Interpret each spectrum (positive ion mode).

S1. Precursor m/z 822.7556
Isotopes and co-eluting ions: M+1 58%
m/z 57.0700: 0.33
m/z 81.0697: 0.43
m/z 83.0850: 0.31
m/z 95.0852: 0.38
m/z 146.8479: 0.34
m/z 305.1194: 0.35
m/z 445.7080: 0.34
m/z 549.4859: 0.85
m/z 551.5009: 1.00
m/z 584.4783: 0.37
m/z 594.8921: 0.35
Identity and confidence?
Best ion formula, uncertain: C51H100NO6+. Likely class: Glycerolipids. (p = 0.74). RT = 1048 s.
Assigned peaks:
- m/z 551.5009 C35H67O4+
- m/z 549.4859 C35H65O4+
- m/z 95.0852 C7H11+
- m/z 83.0850 C6H11+
- m/z 81.0697 C6H9+
- m/z 57.0700 C4H9+

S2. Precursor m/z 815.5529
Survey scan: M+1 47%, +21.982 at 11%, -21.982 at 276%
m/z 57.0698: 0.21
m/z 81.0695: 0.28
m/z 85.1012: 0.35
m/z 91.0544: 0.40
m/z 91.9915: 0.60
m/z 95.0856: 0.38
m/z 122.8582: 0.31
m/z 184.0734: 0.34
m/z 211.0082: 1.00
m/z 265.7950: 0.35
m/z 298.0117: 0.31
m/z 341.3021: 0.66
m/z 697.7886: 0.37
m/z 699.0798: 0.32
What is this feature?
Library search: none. No confident formula. Low-mass fragments fit 95.0856 C7H11+, 91.0544 C7H7+, 85.1012 C6H13+, 81.0695 C6H9+, 57.0698 C4H9+. Possible markers: 91.0544 (benzyl or tropylium). RT = 1057 s

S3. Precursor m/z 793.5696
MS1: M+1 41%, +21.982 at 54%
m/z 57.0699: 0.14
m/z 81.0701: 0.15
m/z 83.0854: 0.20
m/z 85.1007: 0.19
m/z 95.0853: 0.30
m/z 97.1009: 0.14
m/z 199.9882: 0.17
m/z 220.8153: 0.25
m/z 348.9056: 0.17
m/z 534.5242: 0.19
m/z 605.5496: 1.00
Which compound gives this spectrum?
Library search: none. No confident formula. Low-mass fragments fit 97.1009 C7H13+, 95.0853 C7H11+, 85.1007 C6H13+, 83.0854 C6H11+, 81.0701 C6H9+, 57.0699 C4H9+. RT = 1047 s

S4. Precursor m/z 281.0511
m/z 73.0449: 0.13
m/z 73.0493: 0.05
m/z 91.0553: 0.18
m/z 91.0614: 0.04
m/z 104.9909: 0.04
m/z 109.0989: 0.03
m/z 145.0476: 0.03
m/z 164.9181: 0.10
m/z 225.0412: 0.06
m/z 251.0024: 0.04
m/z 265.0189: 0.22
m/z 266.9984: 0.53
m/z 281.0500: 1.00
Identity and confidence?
Reads as siloxane background ion. (p = 0.95). RT = 1049 s

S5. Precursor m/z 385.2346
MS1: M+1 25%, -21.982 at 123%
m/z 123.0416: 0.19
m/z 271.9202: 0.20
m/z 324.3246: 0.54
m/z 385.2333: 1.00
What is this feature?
Best ion formula, uncertain: C22H34NaO4+. A better scan would help confirm this. RT = 1052 s

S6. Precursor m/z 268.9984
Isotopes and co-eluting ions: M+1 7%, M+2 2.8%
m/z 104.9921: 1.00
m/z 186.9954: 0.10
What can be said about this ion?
Likely salt cluster ion: C6H9O6Na4+. (p = 0.97). RT = 1054 s

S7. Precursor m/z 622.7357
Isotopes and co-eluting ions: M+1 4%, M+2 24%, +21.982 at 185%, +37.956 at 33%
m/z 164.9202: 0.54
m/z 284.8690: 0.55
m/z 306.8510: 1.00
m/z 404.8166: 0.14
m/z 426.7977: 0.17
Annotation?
Reads as inorganic or metal-containing ion. (p = 0.80). RT = 1055 s

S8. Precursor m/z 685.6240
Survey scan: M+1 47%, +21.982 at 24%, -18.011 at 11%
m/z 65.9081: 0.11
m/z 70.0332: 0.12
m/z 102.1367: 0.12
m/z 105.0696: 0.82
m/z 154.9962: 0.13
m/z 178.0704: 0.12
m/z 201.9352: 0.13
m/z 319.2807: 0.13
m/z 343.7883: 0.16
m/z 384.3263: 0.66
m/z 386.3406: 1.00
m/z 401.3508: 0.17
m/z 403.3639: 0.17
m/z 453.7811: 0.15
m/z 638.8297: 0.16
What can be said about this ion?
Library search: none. Formula candidates: C44H81N2O3+ (44% of fragment height). Top candidate: [M+H]+ of C44H80N2O3. Under C44H81N2O3+: assigned ions: 401.3508 C26H45N2O+, 386.3406 C26H44NO+, 384.3263 C26H42NO+, 105.0696 C8H9+. RT = 1050 s

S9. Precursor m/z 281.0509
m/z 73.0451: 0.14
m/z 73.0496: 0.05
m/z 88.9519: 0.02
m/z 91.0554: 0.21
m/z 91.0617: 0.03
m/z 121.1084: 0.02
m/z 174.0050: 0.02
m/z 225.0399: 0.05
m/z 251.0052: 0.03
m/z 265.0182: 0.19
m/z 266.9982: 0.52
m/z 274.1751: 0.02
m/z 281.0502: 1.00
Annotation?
Reads as siloxane background ion. (p = 0.95). RT = 1056 s

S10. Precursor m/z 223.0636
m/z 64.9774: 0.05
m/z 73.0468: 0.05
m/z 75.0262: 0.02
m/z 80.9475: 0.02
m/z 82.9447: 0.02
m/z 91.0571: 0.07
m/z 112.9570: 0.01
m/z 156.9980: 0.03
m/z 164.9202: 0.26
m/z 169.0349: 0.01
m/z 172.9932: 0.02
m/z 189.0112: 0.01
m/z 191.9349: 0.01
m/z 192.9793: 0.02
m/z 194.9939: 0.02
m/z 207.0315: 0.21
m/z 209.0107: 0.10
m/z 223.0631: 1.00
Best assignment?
Reads as siloxane background ion. (p = 0.95). RT = 1049 s

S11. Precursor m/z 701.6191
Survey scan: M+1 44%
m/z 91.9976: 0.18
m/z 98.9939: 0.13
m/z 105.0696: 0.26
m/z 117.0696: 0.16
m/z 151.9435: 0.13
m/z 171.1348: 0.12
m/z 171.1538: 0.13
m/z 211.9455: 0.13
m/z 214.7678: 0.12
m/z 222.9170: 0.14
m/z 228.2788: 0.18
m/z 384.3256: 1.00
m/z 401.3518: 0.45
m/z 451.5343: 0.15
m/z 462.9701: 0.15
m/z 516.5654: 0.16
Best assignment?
Best ion formula, uncertain: C44H81N2O4+. (p = 0.61). RT = 1055 s.
Possible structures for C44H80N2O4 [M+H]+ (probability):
- CCCCCCC(O)CCCCCCCCCCC(=O)NCc1cccc(CNC(=O)CCCCCCCCCCC(O)CCCCCC)c1, p=29%
- CCCCCCCCCCCCCCCCC(O)C(=O)NCc1cccc(CNC(=O)C(O)CCCCCCCCCCCCCCCC)c1, p=3%
- other, p=68%
Assigned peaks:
- m/z 401.3518 C26H45N2O+
- m/z 384.3256 C26H42NO+
- m/z 117.0696 C9H9+
- m/z 105.0696 C8H9+
- m/z 98.9939 C3HNO3+•
- m/z 91.9976 CH2NO4+

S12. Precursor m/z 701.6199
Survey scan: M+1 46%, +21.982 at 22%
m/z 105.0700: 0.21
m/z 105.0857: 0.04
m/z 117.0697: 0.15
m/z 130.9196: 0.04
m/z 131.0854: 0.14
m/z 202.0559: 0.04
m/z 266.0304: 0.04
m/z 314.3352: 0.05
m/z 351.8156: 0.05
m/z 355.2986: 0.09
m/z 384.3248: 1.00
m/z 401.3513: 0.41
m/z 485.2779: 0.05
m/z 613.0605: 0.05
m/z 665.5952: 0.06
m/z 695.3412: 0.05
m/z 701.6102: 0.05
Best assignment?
Best ion formula, uncertain: C44H81N2O4+. (p = 0.67). RT = 1048 s.
Possible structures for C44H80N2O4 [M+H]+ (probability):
- CCCCCCC(O)CCCCCCCCCCC(=O)NCc1cccc(CNC(=O)CCCCCCCCCCC(O)CCCCCC)c1, p=46%
- other, p=54%
Assigned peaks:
- m/z 701.6102 C44H81N2O4+ precursor
- m/z 665.5952 C44H77N2O2+ (2 H2O lost)
- m/z 401.3513 C26H45N2O+
- m/z 384.3248 C26H42NO+
- m/z 355.2986 C25H39O+
- m/z 131.0854 C10H11+
- m/z 117.0697 C9H9+
- m/z 105.0700 C8H9+

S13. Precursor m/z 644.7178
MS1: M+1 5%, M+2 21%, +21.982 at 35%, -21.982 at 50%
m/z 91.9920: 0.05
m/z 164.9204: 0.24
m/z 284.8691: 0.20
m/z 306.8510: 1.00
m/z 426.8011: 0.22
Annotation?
Reads as inorganic or metal-containing ion. (p = 0.80). RT = 1054 s

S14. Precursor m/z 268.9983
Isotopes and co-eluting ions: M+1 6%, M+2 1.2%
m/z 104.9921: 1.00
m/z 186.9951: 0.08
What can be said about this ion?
Likely salt cluster ion: C6H9O6Na4+. (p = 0.97). RT = 1047 s

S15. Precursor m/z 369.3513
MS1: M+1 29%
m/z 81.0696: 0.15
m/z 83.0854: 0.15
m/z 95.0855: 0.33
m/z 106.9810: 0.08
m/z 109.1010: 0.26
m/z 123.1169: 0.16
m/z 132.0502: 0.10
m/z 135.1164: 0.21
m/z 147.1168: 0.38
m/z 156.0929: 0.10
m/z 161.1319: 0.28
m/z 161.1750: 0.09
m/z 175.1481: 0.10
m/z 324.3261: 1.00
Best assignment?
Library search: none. No confident formula. Low-mass fragments fit 161.1319 C12H17+, 147.1168 C11H15+, 135.1164 C10H15+, 123.1169 C9H15+, 109.1010 C8H13+, 95.0855 C7H11+, 83.0854 C6H11+, 81.0696 C6H9+. RT = 1050 s

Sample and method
Organism or sample type: Homo sapiens
Instrument: Thermo Q Exactive Orbitrap
Genotype: wild type
Time: 24 hours
Strain: A549
Material: lung cancer cells
Treatment: 13C3 serine tracer
Method: reversed phase C18, positive mode
Dataset: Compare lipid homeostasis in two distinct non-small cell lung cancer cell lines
